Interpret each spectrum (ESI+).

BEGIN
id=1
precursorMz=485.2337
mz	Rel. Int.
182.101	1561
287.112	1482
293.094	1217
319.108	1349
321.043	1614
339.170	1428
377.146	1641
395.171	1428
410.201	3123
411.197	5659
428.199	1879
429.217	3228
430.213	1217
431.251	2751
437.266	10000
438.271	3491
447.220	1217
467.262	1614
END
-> Tentative composition C26H35FNaO6+. This scan alone may not settle the call. Much of the strong signal is not assigned to this ion. Elutes at 6.0 min.

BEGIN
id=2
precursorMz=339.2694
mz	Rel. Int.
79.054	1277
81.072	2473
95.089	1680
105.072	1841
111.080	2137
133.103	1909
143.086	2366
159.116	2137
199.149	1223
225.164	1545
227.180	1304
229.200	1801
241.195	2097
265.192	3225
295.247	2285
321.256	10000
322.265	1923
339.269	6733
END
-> Composition C24H35O+; not identified further. This scan alone may not settle the call. Elutes at 6.0 min.

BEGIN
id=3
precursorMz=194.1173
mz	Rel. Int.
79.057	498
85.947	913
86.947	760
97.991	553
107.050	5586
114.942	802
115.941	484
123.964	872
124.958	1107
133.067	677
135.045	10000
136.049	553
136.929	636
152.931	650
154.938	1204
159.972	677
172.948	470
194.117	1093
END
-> Composition C11H16NO2+; not identified further. This scan alone may not settle the call. Elutes at 5.7 min.
Ranked candidates for C11H16NO2 [M]+: (4-carboxyphenyl)methyl-trimethylazanium, C[N+](C)(C)Cc1ccc(C(=O)O)cc1: 24%; not listed: 76%
Annotated peaks: m/z 107.050 C7H7O+ (loss of C4H9NO); m/z 135.045 C8H7O2+ (loss of C3H9N); m/z 194.117 C11H16NO2+ precursor

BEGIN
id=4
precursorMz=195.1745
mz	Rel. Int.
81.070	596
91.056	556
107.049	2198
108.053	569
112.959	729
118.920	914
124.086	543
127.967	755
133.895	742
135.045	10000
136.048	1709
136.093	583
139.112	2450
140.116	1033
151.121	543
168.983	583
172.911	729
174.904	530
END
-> Tentative composition C13H23O+. Much of the strong signal is not assigned to this ion. Elutes at 6.2 min.

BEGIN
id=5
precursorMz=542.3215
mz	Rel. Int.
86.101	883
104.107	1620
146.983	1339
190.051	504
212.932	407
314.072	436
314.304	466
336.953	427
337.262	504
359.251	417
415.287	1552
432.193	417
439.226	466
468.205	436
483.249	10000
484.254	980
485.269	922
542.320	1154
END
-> Tentative composition C26H50NNaO7P+. Elutes at 6.0 min.
Annotated peaks: m/z 104.107 C5H14NO+; m/z 146.983 C2H5NaO4P+; m/z 190.051 C10H8NO3+; m/z 439.226 C21H37NaO6P+ (loss of C5H13NO); m/z 483.249 C23H41NaO7P+ (loss of C3H9N); m/z 542.320 C26H50NNaO7P+ precursor

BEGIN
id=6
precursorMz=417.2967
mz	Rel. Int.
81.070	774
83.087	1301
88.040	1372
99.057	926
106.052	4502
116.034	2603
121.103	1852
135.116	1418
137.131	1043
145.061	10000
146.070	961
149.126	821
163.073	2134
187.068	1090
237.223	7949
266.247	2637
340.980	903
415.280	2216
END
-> Likely formula C21H40N2O6 ([M+H]+, ion C21H41N2O6+). Elutes at 6.0 min.
Ranked candidates for C21H40N2O6 [M+H]+: CCCCCCCCCCCCCC(O)CC(=O)NCC(=O)NC(CO)C(=O)O (in silico): 13%; CC(C)CCCCCCCCCCC(O)CC(=O)NCC(=O)NC(CO)C(=O)O (in silico): 7%; not listed: 80%
Annotated peaks: m/z 81.070 C6H9+; m/z 83.087 C6H11+; m/z 88.040 C3H6NO2+; m/z 99.057 C4H7N2O+; m/z 106.052 C6H6N2+•; m/z 145.061 C5H9N2O3+; m/z 163.073 C5H11N2O4+; m/z 237.223 C16H29O+ (loss of C5H12N2O5)

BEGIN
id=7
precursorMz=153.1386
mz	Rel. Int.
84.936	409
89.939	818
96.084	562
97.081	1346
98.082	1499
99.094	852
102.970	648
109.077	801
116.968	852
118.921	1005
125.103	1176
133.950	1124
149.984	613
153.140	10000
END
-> Tentative composition C9H17N2+. Elutes at 5.7 min.

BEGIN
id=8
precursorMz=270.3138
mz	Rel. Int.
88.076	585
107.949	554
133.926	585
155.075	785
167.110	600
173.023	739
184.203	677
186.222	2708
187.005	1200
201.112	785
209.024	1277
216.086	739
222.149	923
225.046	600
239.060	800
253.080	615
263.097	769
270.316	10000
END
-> Composition C18H40N+; not identified further. This scan alone may not settle the call. Elutes at 6.1 min.

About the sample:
Sample origin: Bacteroides fragilis
Mass spectrometer: maXis
Study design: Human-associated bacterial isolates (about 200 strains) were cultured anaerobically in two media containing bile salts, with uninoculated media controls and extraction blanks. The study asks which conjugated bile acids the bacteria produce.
Run details: time: 72 h anaerobic incubation; medium: fecal culture medium with bile salts; method: polar C18 reverse phase, positive ESI, maXis Q-ToF; extract: methanol; material: bacterial culture; strain: Bacteroides fragilis CL05T00C42
Study: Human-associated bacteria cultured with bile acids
